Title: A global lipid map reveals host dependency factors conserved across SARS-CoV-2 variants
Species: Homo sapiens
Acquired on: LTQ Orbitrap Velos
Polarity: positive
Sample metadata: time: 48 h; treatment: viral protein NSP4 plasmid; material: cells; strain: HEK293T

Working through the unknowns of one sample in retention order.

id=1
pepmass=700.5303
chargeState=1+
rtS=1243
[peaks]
• 364.2068 | 1.00 = C20H31NO3P+
• 337.2623 | 0.34 = C20H35NO3+•
• 682.5005 | 0.17
• 390.2597 | 0.16
• 362.2410 | 0.04
• 311.2479 | 0.03
$$$$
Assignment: Tentatively the lipid PE 34:1 (C39H76NO8P, [M+H-H2O]+). (p = 0.63)

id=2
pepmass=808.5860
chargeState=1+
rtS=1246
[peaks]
• 146.9828 | 1.00 = C2H5NaO4P+
• 625.5209 | 0.80
• 603.5389 | 0.46 = C39H71O4+
• 749.5142 | 0.25 = C41H75NaO8P+ (loss of C3H9N)
• 808.5874 | 0.10 = precursor
• 467.2563 | 0.07 = C23H41NaO6P+
• 265.2545 | 0.05 = C18H33O+
• 184.0744 | 0.02
$$$$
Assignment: Composition C44H84NNaO8P+; not identified further. Likely class: Glycerophospholipids. (p = 0.95)

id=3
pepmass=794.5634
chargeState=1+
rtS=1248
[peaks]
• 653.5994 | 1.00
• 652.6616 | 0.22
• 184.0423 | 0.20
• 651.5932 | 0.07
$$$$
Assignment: Ion formula probably C45H79NO8P+. What was isolated is the M+2 isotope of that ion.

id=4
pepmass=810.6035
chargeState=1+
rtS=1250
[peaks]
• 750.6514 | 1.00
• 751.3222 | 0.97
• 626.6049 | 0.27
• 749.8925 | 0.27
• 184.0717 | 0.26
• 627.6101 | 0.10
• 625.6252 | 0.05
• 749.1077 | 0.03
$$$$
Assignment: Composition C46H85NO8P+; not identified further. This scan alone may not settle the call. Much of the strong signal is not assigned to this ion.

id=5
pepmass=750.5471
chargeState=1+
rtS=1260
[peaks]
• 184.0745 | 1.00 = C5H15NO4P+
• 185.0781 | 0.23
• 359.2602 | 0.12 = C23H35O3+
• 186.0789 | 0.11
• 392.2950 | 0.04
• 294.3170 | 0.04
• 146.9828 | 0.03
$$$$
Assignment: Ion formula probably C43H77NO7P+. Likely class: Glycerophospholipids. (p = 0.82)

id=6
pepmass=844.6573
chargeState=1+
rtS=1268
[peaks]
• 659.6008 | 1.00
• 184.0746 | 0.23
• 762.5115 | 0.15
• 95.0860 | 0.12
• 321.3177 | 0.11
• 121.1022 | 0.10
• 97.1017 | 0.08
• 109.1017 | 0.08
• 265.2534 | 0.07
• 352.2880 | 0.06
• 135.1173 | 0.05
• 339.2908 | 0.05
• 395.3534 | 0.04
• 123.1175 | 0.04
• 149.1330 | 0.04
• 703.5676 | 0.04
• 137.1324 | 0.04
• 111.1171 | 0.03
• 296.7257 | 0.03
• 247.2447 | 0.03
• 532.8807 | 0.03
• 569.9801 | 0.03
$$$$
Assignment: By mass alone: 135.1173 C10H15+, 121.1022 C9H13+, 109.1017 C8H13+, 97.1017 C7H13+, 95.0860 C7H11+. No formula scored well. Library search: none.

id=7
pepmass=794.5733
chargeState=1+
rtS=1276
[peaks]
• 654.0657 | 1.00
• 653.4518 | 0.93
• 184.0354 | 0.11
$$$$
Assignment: Composition C45H81NO8P+; not identified further. This scan alone may not settle the call.

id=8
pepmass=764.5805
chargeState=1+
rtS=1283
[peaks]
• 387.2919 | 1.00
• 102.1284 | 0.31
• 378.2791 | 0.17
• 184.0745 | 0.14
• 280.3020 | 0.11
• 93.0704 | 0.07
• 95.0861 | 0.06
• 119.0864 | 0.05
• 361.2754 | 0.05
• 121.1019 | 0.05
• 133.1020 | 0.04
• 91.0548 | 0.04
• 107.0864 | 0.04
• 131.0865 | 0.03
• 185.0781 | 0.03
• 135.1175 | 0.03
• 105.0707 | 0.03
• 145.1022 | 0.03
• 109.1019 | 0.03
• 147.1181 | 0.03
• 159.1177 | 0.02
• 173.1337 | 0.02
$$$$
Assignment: By mass alone: 102.1284 C6H16N+, 95.0861 C7H11+, 93.0704 C7H9+. No formula scored well. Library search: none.

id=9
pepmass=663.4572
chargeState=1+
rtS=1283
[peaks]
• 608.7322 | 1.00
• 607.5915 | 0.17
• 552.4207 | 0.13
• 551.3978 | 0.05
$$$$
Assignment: Composition C42H64O4P+; not identified further. This scan alone may not settle the call. Much of the strong signal is not assigned to this ion.

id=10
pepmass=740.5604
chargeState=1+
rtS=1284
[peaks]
• 146.9827 | 1.00 = C2H5NaO4P+
• 681.4874 | 0.69 = C37H71NaO7P+ (loss of C3H9N)
• 279.2700 | 0.35 = C19H35O+
• 535.5119 | 0.23 = C35H67O3+
• 557.4939 | 0.11 = C35H66NaO3+ (loss of C5H14NO4P)
• 740.5615 | 0.10 = precursor
• 164.0094 | 0.09 = C2H8NNaO4P+
• 599.5048 | 0.08
• 577.5227 | 0.07 = C37H69O4+ (loss of C3H11NNaO3P)
• 95.0861 | 0.07 = C7H11+
• 120.9669 | 0.05
• 109.1019 | 0.05 = C8H13+
• 97.0654 | 0.05 = C6H9O+
• 121.1020 | 0.05 = C9H13+
• 135.1177 | 0.04 = C10H15+
• 97.1018 | 0.04
• 123.1177 | 0.03
• 107.0861 | 0.02
• 93.0704 | 0.02
• 261.2596 | 0.02
$$$$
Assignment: Likely formula C40H80NO7P ([M+Na]+, ion C40H80NNaO7P+). Likely class: Glycerophospholipids. (p = 0.88)

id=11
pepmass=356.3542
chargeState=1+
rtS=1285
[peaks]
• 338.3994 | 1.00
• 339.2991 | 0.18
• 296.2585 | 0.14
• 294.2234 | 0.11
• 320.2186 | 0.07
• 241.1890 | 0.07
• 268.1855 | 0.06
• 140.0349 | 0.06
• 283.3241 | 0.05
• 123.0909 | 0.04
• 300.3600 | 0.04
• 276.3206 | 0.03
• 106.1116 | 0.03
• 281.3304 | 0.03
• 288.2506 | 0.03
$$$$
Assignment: Ion formula probably C22H46NO2+. Much of the strong signal is not assigned to this ion.

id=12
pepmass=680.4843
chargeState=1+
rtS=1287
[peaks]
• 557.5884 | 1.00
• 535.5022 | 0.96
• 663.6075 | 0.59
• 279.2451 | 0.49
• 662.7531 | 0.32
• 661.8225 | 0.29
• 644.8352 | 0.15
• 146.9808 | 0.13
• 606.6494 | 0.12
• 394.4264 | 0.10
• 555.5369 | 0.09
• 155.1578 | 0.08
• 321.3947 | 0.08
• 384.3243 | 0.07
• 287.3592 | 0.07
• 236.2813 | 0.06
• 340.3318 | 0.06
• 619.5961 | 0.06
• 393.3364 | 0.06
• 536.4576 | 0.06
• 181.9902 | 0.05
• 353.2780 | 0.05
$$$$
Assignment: Ion formula probably C42H67NO4P+. This ion alone may not settle the call. Much of the strong signal is not assigned to this ion.

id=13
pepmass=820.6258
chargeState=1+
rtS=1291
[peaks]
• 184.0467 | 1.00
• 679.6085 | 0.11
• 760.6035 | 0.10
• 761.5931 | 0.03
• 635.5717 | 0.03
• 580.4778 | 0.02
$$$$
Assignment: Ion formula probably C48H87NO7P+.

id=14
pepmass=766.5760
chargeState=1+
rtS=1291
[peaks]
• 707.5769 | 1.00 = C41H81NaO5P+ (loss of CHNO2)
• 708.1991 | 0.35
• 723.4286 | 0.11
• 625.5494 | 0.06
$$$$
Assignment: Ion formula probably C42H82NNaO7P+.

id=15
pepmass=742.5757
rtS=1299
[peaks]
• 683.5031 | 1.00 = C37H73NaO7P+ (loss of C3H9N)
• 537.5277 | 0.34 = C35H69O3+
• 742.5770 | 0.31 = precursor
• 146.9828 | 0.20 = C2H5NaO4P+
• 559.5096 | 0.10 = C35H68NaO3+ (loss of C5H14NO4P)
$$$$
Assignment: Likely formula C40H82NO7P ([M+Na]+, ion C40H82NNaO7P+). Likely class: Glycerophospholipids. (p = 0.95)

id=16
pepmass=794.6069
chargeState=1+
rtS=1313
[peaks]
• 735.5348 | 1.00 = C41H77NaO7P+ (loss of C3H9N)
• 146.9828 | 0.68 = C2H5NaO4P+
• 589.5594 | 0.56 = C39H73O3+
• 184.0746 | 0.39
• 611.5414 | 0.33
• 653.5536 | 0.28
• 97.1018 | 0.15 = C7H13+
• 794.6083 | 0.15 = precursor
• 111.1176 | 0.08 = C8H15+
• 164.0093 | 0.07 = C2H8NNaO4P+
• 95.0861 | 0.05 = C7H11+
• 652.5395 | 0.04
• 109.1019 | 0.04 = C8H13+
• 120.9669 | 0.04
• 630.5591 | 0.03
• 125.1334 | 0.03
• 307.3018 | 0.03
• 123.1177 | 0.02
• 341.3070 | 0.02
$$$$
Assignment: Tentatively the lipid PC O-36:2 (C44H86NO7P, [M+Na]+). (p = 0.64)

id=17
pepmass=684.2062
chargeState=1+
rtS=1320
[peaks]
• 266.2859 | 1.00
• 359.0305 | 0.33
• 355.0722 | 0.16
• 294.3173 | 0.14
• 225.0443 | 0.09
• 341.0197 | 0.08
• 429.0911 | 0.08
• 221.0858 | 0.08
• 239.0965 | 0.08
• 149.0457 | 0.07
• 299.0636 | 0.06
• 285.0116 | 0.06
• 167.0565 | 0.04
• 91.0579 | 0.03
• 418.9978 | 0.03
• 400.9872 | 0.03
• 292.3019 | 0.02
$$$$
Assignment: Likely siloxane background ion. (p = 0.95)

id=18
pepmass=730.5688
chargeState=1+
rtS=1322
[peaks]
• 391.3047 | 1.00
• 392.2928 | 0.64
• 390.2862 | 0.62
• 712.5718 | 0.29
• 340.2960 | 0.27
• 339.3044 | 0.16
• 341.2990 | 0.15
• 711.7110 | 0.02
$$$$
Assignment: Ion formula probably C41H79NO7P+. What was isolated is the M+2 isotope of that ion.

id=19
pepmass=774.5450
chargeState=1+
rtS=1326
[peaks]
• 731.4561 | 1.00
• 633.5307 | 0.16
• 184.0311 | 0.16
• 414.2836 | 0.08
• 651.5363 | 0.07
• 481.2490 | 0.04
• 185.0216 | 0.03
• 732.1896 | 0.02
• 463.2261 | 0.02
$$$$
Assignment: Ion formula probably C43H78NNaO7P+. This scan alone may not settle the call. Much of the strong signal is not assigned to this ion.

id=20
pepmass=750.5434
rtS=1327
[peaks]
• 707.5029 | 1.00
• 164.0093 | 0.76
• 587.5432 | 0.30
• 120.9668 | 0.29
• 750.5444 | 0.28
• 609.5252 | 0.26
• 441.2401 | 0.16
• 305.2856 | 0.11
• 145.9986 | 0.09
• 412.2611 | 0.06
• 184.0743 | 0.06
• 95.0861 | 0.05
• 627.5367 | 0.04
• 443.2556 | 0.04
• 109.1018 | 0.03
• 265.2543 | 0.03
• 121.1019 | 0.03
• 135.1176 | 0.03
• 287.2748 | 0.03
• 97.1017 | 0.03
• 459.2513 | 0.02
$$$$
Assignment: Mass differences fit C2H8NO4P to 609.5252. By mass alone: 95.0861 C7H11+. Ranked ion formulas (unconfirmed): C41H78NNaO7P+ 0.13. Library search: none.

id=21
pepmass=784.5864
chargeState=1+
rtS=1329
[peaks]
• 146.9828 | 1.00 = C2H5NaO4P+
• 601.5208 | 0.46
• 579.5387 | 0.44 = C37H71O4+
• 725.5141 | 0.16 = C39H75NaO8P+ (loss of C3H9N)
• 784.5884 | 0.06 = precursor
• 441.2405 | 0.05 = C21H39NaO6P+
• 184.0745 | 0.04
• 239.2385 | 0.02
• 95.0861 | 0.02
$$$$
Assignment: Ion formula probably C42H84NNaO8P+. Likely class: Glycerophospholipids. (p = 0.63)

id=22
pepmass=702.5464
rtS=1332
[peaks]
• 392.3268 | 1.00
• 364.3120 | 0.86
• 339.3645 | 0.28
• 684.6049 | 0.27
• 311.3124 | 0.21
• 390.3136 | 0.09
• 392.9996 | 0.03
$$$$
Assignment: Composition C39H77NO7P+; not identified further. This scan alone may not settle the call.
